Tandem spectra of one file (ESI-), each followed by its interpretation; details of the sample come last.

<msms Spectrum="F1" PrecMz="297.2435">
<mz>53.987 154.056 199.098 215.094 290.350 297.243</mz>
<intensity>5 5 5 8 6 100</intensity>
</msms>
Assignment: Ion formula C18H33O3-; adduct and structure open. This scan alone may not settle the call. The spectrum may be mixed. tR 410 s. Collision energy 30.

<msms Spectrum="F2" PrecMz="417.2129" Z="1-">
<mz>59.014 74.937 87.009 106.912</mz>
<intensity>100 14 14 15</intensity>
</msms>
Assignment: Ion formula C20H33O9-; adduct and structure open. This scan alone may not settle the call. The spectrum may be mixed. tR 410 s. Collision energy 30.
Peak assignments: 59.014 C2H3O2-; 87.009 C3H3O3-

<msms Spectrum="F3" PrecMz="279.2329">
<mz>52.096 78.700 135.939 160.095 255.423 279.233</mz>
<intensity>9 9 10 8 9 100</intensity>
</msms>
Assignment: Tentative composition C18H31O2-. This ion alone may not settle the call. tR 410 s. Collision energy 30.

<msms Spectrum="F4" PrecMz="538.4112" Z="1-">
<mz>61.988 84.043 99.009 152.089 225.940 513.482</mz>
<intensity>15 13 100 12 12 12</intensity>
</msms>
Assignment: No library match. Ranked ion formulas (unconfirmed): C31H56NO6-, score 0.67. tR 410 s. Collision energy 30.

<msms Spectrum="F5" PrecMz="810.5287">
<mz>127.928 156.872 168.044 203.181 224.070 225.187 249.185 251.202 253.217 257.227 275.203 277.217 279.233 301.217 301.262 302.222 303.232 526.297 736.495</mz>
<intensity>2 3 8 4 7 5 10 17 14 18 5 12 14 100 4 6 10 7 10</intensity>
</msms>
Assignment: C44H77NO10P-; most likely C42H74NO8P as [M+CH3COO]-. No structure assigned. Likely class: Glycerophospholipids. The spectrum may be mixed. tR 410 s. Collision energy 30.
Peak assignments: 168.044 C4H11NO4P-; 203.181 C15H23-; 224.070 C7H15NO5P-; 225.187 C14H25O2-; 251.202 C16H27O2-; 253.217 C16H29O2-; 257.227 C19H29-; 277.217 C18H29O2-; 279.233 C18H31O2-; 301.217 C20H29O2-

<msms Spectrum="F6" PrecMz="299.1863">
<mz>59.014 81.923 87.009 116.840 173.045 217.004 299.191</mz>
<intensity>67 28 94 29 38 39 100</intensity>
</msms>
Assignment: Tentative composition C16H27O5-. The spectrum may be mixed. tR 411 s. Collision energy 30.
Peak assignments: 59.014 C2H3O2-; 87.009 C3H3O3-; 173.045 C7H9O5- (C9H18 lost)

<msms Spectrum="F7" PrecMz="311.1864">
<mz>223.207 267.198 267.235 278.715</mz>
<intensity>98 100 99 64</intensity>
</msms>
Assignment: Ion formula C17H27O5-; adduct and structure open. The spectrum may be mixed. tR 411 s. Collision energy 30.

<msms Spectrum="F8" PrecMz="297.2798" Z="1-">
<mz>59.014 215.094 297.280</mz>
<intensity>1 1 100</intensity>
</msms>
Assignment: Tentative composition C19H37O2-. tR 411 s. Collision energy 30.

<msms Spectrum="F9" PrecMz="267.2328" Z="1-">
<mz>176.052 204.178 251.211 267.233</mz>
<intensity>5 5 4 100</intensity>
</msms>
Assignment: Ion formula C17H31O2-; adduct and structure open. This scan alone may not settle the call. tR 411 s. Collision energy 30.

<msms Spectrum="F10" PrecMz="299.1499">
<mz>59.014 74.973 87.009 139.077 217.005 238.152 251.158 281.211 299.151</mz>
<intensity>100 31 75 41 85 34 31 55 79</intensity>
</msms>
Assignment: Tentative composition C15H23O6-. This scan alone may not settle the call. The spectrum may be mixed. tR 411 s. Collision energy 30.

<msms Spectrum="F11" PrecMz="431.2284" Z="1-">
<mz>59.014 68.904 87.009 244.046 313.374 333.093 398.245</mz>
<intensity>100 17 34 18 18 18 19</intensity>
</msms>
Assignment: Ion formula C21H35O9-; adduct and structure open. This scan alone may not settle the call. tR 412 s. Collision energy 30.
Peak assignments: 59.014 C2H3O2-; 87.009 C3H3O3-

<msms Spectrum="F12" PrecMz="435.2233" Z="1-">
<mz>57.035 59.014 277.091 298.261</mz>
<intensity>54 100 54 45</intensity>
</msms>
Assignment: Tentative composition C20H35O10-. This scan alone may not settle the call. tR 412 s. Collision energy 30.
Peak assignments: 57.035 C3H5O-; 59.014 C2H3O2-

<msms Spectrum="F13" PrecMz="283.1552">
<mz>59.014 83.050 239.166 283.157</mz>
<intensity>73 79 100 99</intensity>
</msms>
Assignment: C15H23O5-; most likely C15H24O5 as [M-H]-. No structure assigned. The spectrum may be mixed. tR 412 s. Collision energy 30.
Peak assignments: 59.014 C2H3O2-; 83.050 C5H7O-; 239.166 C14H23O3- (CO2 lost); 283.157 C15H23O5- precursor

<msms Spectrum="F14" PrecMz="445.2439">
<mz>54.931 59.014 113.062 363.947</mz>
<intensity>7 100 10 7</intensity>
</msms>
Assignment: Tentative composition C22H37O9-. The spectrum may be mixed. tR 412 s. Collision energy 30.
Peak assignments: 59.014 C2H3O2-; 113.062 C6H9O2-

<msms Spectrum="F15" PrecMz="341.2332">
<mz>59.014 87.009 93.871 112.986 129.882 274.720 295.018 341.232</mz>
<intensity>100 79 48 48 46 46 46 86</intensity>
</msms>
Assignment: Tentative composition C19H33O5-. This scan alone may not settle the call. The spectrum may be mixed. tR 412 s. Collision energy 30.

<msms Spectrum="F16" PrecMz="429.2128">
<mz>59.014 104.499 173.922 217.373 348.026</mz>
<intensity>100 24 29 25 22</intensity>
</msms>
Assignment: Tentative composition C21H33O9-. This scan alone may not settle the call. Much of the strong signal is not assigned to this ion. The spectrum may be mixed. tR 412 s. Collision energy 30.

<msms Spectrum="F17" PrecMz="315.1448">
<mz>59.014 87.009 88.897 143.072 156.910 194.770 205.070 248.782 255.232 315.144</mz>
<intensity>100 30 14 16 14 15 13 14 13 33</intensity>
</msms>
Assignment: Ion formula C15H23O7-; adduct and structure open. This scan alone may not settle the call. tR 413 s. Collision energy 30.
Peak assignments: 59.014 C2H3O2-; 87.009 C3H3O3-; 143.072 C7H11O3- (C8H12O4 lost); 315.144 C15H23O7- precursor

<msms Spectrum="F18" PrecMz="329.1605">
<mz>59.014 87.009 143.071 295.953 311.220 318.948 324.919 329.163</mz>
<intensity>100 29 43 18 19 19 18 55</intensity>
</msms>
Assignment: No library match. Ranked ion formulas (unconfirmed): C16H25O7-, score 0.82. If C16H25O7-: assigned ions: 143.071 C7H11O3-, 87.009 C3H3O3-, 59.014 C2H3O2-. tR 413 s. Collision energy 30.

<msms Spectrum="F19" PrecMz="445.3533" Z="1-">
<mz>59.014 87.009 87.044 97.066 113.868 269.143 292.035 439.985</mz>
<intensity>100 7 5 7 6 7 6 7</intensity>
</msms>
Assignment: Tentative composition C25H49O6-. This scan alone may not settle the call. The spectrum may be mixed. tR 413 s. Collision energy 30.
Peak assignments: 59.014 C2H3O2-; 87.009 C3H3O3-; 97.066 C6H9O-

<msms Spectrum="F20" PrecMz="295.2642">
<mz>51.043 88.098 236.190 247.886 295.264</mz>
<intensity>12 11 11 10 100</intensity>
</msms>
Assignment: Tentative composition C19H35O2-. This scan alone may not settle the call. tR 413 s. Collision energy 30.

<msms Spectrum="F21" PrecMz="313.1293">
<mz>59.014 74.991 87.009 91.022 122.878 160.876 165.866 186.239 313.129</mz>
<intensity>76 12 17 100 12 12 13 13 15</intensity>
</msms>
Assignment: Tentative composition C15H21O7-. This scan alone may not settle the call. The spectrum may be mixed. tR 413 s. Collision energy 30.

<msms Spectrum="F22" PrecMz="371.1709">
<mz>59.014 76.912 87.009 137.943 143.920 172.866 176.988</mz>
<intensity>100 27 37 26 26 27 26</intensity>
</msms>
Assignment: Ion formula C18H27O8-; adduct and structure open. This scan alone may not settle the call. The spectrum may be mixed. tR 413 s. Collision energy 30.
Peak assignments: 59.014 C2H3O2-; 87.009 C3H3O3-

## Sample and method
Acquired on: Thermo Orbitrap ID-X Tribrid
Preparation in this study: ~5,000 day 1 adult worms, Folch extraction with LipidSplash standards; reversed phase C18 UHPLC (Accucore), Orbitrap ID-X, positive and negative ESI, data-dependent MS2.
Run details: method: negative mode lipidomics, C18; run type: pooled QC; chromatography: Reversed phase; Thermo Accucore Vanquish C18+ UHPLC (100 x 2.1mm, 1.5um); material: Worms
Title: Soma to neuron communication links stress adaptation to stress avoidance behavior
